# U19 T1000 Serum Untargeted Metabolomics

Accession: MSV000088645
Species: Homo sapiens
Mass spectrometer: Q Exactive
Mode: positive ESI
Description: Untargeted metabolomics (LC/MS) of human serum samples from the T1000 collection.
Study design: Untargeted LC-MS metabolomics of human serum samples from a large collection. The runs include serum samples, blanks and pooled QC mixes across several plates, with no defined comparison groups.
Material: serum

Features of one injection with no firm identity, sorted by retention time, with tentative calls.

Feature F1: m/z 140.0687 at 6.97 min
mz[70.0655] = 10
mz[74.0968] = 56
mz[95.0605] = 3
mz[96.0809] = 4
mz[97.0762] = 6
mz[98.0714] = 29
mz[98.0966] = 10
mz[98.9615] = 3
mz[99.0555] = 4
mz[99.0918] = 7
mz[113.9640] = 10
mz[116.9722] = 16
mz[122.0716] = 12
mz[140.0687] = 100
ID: By mass alone: 99.0555 C4H7N2O+, 98.0714 C4H8N3+, 95.0605 C5H7N2+, 70.0655 C4H8N+. No confident formula. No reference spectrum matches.

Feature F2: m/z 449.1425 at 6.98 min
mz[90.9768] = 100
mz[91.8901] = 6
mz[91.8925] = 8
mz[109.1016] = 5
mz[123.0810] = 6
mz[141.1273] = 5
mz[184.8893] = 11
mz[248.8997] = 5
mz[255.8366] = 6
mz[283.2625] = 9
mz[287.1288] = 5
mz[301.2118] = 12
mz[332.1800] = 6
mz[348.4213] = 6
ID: By mass alone: 123.0810 C8H11O+, 109.1016 C8H13+. No confident formula. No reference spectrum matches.

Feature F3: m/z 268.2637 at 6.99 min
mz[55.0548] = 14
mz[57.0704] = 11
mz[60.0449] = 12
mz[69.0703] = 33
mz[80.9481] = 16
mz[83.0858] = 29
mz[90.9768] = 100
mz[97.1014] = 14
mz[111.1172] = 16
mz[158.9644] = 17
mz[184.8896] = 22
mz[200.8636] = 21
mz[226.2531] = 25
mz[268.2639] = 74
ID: Ion formula probably C17H34NO+.
